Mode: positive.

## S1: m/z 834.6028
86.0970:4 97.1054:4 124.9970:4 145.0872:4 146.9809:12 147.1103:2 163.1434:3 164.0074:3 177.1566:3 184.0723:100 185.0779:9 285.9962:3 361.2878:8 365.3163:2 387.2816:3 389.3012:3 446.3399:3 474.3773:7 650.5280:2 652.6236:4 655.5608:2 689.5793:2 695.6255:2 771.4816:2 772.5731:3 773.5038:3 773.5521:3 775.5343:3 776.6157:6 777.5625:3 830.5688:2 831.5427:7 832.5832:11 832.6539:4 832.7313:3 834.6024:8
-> Probably PC 40:6, C48H84NO8P, as [M+H]+. Confidence 0.90. Observed at 630 s.
Peak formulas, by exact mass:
834.6024 = precursor
361.2878 = C27H37+

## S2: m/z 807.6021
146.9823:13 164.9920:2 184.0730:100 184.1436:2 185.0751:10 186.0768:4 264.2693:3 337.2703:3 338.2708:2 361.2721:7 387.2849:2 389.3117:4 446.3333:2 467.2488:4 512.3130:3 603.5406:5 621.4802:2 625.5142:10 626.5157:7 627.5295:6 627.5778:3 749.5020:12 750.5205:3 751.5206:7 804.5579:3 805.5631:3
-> Ion formula probably C46H84N2O7P+. Another ion of the same compound would help confirm this. Confidence 0.65. Observed at 633 s.
Peak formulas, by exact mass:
389.3117 = C24H41N2O2+
146.9823 = C4H4O4P+

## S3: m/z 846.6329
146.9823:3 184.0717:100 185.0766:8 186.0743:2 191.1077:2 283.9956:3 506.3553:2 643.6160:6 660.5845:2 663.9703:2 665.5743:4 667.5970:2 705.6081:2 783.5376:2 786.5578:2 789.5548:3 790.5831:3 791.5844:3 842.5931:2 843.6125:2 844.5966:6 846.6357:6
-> Ion formula probably C50H89NO7P+. This scan alone may not settle the call. Confidence 0.73. Observed at 620 s.

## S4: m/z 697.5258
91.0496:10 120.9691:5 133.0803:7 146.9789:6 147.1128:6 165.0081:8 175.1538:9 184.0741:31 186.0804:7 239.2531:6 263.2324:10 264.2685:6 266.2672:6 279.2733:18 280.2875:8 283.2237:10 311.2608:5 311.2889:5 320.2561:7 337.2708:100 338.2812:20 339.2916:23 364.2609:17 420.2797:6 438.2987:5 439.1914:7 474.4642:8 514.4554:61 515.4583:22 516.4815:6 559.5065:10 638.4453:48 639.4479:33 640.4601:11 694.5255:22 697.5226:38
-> A weak lead: SM 32:1;O2, C37H75N2O6P, [M+Na]+. Confidence 0.58. Observed at 611 s.
Peak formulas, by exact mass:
697.5226 = precursor
640.4601 = C34H68NNaO6P+
639.4479 = C33H65N2NaO6P+
638.4453 = C34H66NNaO6P+
420.2797 = C19H44NNaO5P+
279.2733 = C16H36N2Na+
264.2685 = C18H34N+
91.0496 = C2H7N2O2+

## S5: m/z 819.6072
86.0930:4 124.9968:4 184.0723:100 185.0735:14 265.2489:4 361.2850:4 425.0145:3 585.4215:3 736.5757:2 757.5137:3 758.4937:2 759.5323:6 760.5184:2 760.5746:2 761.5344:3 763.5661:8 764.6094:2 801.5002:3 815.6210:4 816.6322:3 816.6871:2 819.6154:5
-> A weak lead: PC O-40:7, C48H84NO7P, [M+H]+. What was isolated is the M+1 isotope of that ion. Confidence 0.60. Observed at 642 s.

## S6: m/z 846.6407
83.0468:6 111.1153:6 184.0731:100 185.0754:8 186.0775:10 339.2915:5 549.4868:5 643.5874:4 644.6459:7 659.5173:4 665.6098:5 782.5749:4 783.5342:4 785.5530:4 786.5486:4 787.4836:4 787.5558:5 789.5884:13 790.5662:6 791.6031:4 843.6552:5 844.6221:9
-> A weak lead: PC O-42:7, C50H88NO7P, [M+H]+. This scan alone may not settle the call. Confidence 0.67. Observed at 628 s.
Peak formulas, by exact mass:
790.5662 = C46H81NO7P+
787.5558 = C47H80O7P+
111.1153 = C8H15+

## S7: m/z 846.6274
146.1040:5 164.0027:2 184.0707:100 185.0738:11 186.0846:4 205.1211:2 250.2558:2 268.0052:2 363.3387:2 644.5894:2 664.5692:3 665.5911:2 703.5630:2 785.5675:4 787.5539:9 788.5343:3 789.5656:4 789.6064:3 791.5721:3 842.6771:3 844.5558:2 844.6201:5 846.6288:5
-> Ion formula probably C48H88NNaO7P+. What was isolated is the M+2 isotope of that ion. Confidence 0.60. Observed at 619 s.

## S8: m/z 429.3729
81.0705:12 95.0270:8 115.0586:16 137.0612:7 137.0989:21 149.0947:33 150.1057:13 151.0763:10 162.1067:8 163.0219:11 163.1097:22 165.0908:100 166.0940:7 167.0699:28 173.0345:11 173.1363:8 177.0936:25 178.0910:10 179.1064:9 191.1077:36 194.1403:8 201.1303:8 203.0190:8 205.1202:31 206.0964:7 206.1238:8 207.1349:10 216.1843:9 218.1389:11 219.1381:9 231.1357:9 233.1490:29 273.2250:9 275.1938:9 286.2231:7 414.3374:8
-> Composition C29H49O2+; not identified further. Observed at 663 s.

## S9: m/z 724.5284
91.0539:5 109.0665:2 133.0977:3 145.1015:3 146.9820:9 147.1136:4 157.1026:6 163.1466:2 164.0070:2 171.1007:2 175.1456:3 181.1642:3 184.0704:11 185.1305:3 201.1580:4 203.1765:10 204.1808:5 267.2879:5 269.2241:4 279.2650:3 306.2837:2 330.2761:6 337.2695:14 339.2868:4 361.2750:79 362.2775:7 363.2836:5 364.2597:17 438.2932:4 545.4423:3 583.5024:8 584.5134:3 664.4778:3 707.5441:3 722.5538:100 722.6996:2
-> Composition C41H75NO7P+; not identified further. Confidence 0.99. Observed at 663 s.
Peak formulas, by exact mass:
583.5024 = C39H67O3+
438.2932 = C21H45NO6P+
361.2750 = C26H35N+•
337.2695 = C21H37O3+
330.2761 = C22H36NO+
146.9820 = C4H4O4P+
91.0539 = C7H7+

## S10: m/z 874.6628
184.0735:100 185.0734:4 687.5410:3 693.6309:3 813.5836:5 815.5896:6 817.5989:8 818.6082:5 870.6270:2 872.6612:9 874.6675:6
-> Probably PC O-44:7, C52H92NO7P, as [M+H]+. This scan alone may not settle the call. Confidence 0.70. Observed at 608 s.
Peak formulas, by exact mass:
815.5896 = C49H84O7P+

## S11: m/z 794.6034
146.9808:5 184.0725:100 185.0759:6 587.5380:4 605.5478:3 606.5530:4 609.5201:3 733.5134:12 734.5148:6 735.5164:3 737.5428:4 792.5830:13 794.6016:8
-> Ion formula probably C46H85NO7P+. Confidence 0.63. Observed at 609 s.

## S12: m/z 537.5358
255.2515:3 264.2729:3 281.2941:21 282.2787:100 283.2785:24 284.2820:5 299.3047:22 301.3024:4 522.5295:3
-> [M+H]+ of C34H68N2O2; a weak lead is N-[2-(hexadecanoylamino)ethyl]hexadecanamide, CCCCCCCCCCCCCCCC(=O)NCCNC(=O)CCCCCCCCCCCCCCC or something close to it. Confidence 0.68. Observed at 607 s.
Chance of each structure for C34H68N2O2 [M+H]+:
N-[2-(hexadecanoylamino)ethyl]hexadecanamide, CCCCCCCCCCCCCCCC(=O)NCCNC(=O)CCCCCCCCCCCCCCC, p=68%
something else, p=32%
Peak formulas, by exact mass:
299.3047 = C18H39N2O+
282.2787 = C18H36NO+
281.2941 = C18H37N2+

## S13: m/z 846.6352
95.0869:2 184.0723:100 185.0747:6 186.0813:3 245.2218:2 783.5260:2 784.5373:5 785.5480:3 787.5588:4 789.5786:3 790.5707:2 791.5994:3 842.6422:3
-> A weak lead: PC O-42:7, C50H88NO7P, [M+H]+. This scan alone may not settle the call. Confidence 0.69. Observed at 606 s.

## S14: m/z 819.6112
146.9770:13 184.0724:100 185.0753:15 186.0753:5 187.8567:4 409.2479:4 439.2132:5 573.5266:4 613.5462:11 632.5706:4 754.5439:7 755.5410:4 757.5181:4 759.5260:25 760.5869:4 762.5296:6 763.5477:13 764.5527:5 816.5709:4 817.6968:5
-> A weak lead: PC O-40:7, C48H84NO7P, [M+H]+. What was isolated is the M+1 isotope of that ion. Confidence 0.59. Observed at 653 s.

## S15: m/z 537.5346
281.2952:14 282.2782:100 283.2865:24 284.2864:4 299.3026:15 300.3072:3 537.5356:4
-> [M+H]+ of C34H68N2O2; a weak lead is N-[2-(hexadecanoylamino)ethyl]hexadecanamide, CCCCCCCCCCCCCCCC(=O)NCCNC(=O)CCCCCCCCCCCCCCC or something close to it. Confidence 0.68. Observed at 611 s.
Chance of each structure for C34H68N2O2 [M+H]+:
N-[2-(hexadecanoylamino)ethyl]hexadecanamide, CCCCCCCCCCCCCCCC(=O)NCCNC(=O)CCCCCCCCCCCCCCC, p=68%
something else, p=32%
Peak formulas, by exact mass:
537.5356 = precursor
299.3026 = C18H39N2O+
282.2782 = C18H36NO+
281.2952 = C18H37N2+

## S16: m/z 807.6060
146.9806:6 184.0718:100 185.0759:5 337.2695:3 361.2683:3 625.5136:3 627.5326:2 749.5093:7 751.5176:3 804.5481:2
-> Ion formula probably C47H85NO7P+. Observed at 623 s.

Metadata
Species: Homo sapiens
Instrument: maXis
Method: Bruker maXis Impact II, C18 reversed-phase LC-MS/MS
Clinical group: cystic fibrosis
Material: sputum
Extract: ethyl acetate and methanol
Title: Longitudinal CF Sputum Samples
Repository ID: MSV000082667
